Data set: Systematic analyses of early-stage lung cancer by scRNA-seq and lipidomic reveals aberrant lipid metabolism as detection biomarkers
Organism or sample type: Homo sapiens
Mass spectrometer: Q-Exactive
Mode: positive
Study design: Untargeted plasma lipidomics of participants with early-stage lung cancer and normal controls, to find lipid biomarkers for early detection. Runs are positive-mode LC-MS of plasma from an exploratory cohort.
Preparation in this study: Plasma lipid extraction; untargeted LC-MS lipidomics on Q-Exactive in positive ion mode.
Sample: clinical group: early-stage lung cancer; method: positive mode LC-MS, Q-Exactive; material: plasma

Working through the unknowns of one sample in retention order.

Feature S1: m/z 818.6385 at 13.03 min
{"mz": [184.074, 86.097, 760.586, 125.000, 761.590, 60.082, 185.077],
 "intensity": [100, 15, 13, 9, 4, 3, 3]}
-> Tentative composition C47H90NNaO6P+. Another ion of the same compound would help confirm this.
Annotated peaks: 86.097 C5H12N+

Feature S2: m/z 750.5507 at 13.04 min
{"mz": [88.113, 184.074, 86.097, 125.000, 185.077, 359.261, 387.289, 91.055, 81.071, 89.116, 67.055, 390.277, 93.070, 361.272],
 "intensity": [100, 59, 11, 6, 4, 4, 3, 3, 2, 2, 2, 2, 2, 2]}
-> Tentative composition C43H77NO7P+. This scan alone may not settle the call.
Annotated peaks: 125.000 C2H6O4P+; 88.113 C5H14N+; 86.097 C5H12N+

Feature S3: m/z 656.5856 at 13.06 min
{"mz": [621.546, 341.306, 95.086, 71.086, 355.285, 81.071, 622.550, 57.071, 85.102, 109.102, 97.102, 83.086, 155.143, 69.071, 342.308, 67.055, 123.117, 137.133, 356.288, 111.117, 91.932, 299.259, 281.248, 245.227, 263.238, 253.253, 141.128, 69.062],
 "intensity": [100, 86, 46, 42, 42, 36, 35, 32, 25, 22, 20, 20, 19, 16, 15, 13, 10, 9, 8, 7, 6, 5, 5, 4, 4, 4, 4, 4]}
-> Tentative composition C39H78NO6+.
Annotated peaks: 621.546 C39H73O5+ (loss of H2O + NH3); 355.285 C21H39O4+; 341.306 C21H41O3+; 299.259 C18H35O3+; 281.248 C18H33O2+; 263.238 C18H31O+; 253.253 C17H33O+; 245.227 C18H29+; 155.143 C10H19O+; 141.128 C9H17O+; 137.133 C10H17+; 123.117 C9H15+; 111.117 C8H15+; 109.102 C8H13+; 97.102 C7H13+; 95.086 C7H11+; 85.102 C6H13+; 83.086 C6H11+; 81.071 C6H9+; 71.086 C5H11+; 69.071 C5H9+; 67.055 C5H7+; 57.071 C4H9+

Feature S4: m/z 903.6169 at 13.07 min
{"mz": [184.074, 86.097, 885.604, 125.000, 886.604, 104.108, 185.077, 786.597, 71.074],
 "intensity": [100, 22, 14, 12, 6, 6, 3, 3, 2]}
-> Fragments with one fitting formula: 104.108 C5H14NO+, 86.097 C5H12N+.

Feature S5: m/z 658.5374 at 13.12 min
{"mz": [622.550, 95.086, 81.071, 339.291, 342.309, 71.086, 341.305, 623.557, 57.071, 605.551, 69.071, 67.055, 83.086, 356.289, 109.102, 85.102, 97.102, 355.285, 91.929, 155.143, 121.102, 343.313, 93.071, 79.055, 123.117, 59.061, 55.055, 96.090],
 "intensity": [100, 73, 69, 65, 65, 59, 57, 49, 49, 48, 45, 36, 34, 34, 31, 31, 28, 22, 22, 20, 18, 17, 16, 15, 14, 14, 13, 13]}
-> Tentative composition C41H72NO5+.
Annotated peaks: 355.285 C21H39O4+; 341.305 C21H41O3+; 339.291 C21H39O3+; 155.143 C10H19O+; 123.117 C9H15+; 121.102 C9H13+; 109.102 C8H13+; 97.102 C7H13+; 95.086 C7H11+; 93.071 C7H9+; 85.102 C6H13+; 83.086 C6H11+; 81.071 C6H9+; 79.055 C6H7+; 71.086 C5H11+; 69.071 C5H9+; 67.055 C5H7+; 57.071 C4H9+; 55.055 C4H7+

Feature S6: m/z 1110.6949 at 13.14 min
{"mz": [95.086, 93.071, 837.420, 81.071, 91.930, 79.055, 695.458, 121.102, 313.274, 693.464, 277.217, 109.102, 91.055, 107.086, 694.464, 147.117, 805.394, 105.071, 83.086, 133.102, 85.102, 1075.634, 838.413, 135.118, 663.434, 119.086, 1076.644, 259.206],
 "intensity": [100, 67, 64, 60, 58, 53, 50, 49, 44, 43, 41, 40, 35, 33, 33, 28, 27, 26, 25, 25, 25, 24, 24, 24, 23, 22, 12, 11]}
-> Fragments with one fitting formula: 135.118 C10H15+, 133.102 C10H13+, 121.102 C9H13+, 119.086 C9H11+, 109.102 C8H13+, 107.086 C8H11+, 105.071 C8H9+, 95.086 C7H11+, 93.071 C7H9+, 91.055 C7H7+, 85.102 C6H13+, 83.086 C6H11+, 81.071 C6H9+, 79.055 C6H7+. Commonly read as 91.055 (benzyl or tropylium), though other structures fit.

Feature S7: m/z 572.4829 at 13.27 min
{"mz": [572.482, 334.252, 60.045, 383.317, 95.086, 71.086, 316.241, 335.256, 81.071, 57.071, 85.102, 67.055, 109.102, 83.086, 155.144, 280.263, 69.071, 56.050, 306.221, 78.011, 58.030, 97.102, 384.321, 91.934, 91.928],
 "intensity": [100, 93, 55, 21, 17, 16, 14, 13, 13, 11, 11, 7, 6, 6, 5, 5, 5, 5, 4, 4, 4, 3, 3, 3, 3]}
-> Fragments with one fitting formula: 109.102 C8H13+, 95.086 C7H11+, 85.102 C6H13+, 83.086 C6H11+, 81.071 C6H9+, 71.086 C5H11+, 69.071 C5H9+, 67.055 C5H7+, 60.045 C2H6NO+, 57.071 C4H9+, 56.050 C3H6N+. Tentative formulas, best first: C33H67NO4P+, score 0.08.

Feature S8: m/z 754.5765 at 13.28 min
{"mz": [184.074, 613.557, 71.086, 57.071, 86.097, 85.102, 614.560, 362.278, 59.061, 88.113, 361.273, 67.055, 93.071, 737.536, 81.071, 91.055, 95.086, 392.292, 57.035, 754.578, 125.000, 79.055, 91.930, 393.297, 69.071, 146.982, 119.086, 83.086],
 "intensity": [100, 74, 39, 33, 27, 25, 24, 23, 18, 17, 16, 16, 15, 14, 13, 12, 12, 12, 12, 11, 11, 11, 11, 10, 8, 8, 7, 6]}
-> Tentative composition C43H81NO7P+. Likely class: Glycerophospholipids.
Annotated peaks: 754.578 precursor; 613.557 C41H73O3+ (loss of C2H8NO4P); 392.292 C20H43NO4P+; 361.273 C23H37O3+; 125.000 C2H6O4P+; 119.086 C9H11+; 95.086 C7H11+; 93.071 C7H9+; 91.055 C7H7+; 88.113 C5H14N+; 86.097 C5H12N+; 85.102 C6H13+; 83.086 C6H11+; 81.071 C6H9+; 79.055 C6H7+; 71.086 C5H11+; 69.071 C5H9+; 67.055 C5H7+; 57.071 C4H9+; 57.035 C3H5O+
